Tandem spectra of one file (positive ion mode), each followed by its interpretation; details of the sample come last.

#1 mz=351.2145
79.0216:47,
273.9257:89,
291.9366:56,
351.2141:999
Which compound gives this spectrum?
The ion is C18H32NaO5+. This ion alone may not settle the call.

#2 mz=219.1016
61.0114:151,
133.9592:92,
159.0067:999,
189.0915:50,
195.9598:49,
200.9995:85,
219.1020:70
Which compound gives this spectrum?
Best ion formula, uncertain: C13H15O3+. This spectrum alone may not be enough to confirm it. Some main peaks are unassigned, so the spectrum may be mixed.

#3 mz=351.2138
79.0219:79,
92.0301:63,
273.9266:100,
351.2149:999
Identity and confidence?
The ion is C18H32NaO5+. This ion alone may not settle the call.

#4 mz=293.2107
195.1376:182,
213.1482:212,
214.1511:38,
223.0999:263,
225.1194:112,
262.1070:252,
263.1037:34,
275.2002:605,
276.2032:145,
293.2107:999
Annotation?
Best ion formula, uncertain: C18H29O3+. Possibly formed in the source. (p = 0.85).
Peak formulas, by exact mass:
  m/z 293.2107 precursor
  m/z 275.2002 C18H27O2+
  m/z 213.1482 C12H21O3+
  m/z 195.1376 C12H19O2+

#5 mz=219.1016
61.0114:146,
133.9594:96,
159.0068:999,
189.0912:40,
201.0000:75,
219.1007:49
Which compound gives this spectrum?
Best ion formula, uncertain: C13H15O3+. This spectrum alone may not be enough to confirm it. Some main peaks are unassigned, so the spectrum may be mixed.

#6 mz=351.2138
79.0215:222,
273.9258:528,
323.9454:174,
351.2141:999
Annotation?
The ion is C18H32NaO5+. This ion alone may not settle the call.

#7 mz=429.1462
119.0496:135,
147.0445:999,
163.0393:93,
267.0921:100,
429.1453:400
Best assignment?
Best ion formula, uncertain: C24H26ClO5+. (p = 0.55).
Peak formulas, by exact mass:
  m/z 429.1453 precursor
  m/z 163.0393 C9H7O3+
  m/z 147.0445 C9H7O2+
  m/z 119.0496 C8H7O+

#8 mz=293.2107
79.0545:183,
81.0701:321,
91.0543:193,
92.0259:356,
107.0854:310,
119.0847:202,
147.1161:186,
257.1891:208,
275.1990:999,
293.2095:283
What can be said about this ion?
The ion is C18H29O3+. (p = 0.98).
Peak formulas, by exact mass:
  m/z 293.2095 precursor
  m/z 257.1891 C18H25O+
  m/z 147.1161 C11H15+
  m/z 119.0847 C9H11+
  m/z 107.0854 C8H11+
  m/z 92.0259 C6H4O+•
  m/z 91.0543 C7H7+
  m/z 81.0701 C6H9+
  m/z 79.0545 C6H7+

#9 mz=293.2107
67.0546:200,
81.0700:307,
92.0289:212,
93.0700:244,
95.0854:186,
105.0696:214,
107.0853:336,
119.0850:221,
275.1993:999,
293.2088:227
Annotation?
The ion is C18H29O3+. Class: Fatty Acyls. (p = 1.00).
Peak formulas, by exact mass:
  m/z 293.2088 precursor
  m/z 119.0850 C9H11+
  m/z 107.0853 C8H11+
  m/z 105.0696 C8H9+
  m/z 95.0854 C7H11+
  m/z 93.0700 C7H9+
  m/z 81.0700 C6H9+
  m/z 67.0546 C5H7+

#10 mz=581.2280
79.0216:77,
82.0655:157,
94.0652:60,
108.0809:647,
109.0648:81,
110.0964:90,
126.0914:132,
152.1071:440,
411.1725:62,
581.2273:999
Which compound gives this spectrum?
By mass alone: 152.1071 C9H14NO+, 126.0914 C7H12NO+, 110.0964 C7H12N+, 109.0648 C7H9O+, 108.0809 C7H10N+, 94.0652 C6H8N+, 82.0655 C5H8N+.

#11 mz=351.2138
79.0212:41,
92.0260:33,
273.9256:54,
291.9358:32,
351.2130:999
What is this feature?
The ion is C18H32NaO5+. This ion alone may not settle the call.

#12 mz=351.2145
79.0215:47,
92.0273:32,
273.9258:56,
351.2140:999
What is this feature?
The ion is C18H32NaO5+. This ion alone may not settle the call.

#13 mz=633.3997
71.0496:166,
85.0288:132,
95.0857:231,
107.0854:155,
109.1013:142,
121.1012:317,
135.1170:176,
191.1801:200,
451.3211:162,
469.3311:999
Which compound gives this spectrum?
C36H57O9+; most likely C36H56O9 as [M+H]+. No structure assigned. (p = 0.82).
Peak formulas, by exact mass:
  m/z 469.3311 C30H45O4+
  m/z 451.3211 C30H43O3+
  m/z 191.1801 C14H23+
  m/z 135.1170 C10H15+
  m/z 121.1012 C9H13+
  m/z 109.1013 C8H13+
  m/z 107.0854 C8H11+
  m/z 95.0857 C7H11+
  m/z 85.0288 C4H5O2+
  m/z 71.0496 C4H7O+

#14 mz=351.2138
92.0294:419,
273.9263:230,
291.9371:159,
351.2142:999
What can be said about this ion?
The ion is C18H32NaO5+. This ion alone may not settle the call.

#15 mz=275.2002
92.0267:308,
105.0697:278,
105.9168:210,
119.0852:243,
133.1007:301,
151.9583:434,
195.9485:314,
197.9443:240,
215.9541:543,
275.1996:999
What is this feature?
The ion is C18H27O2+.
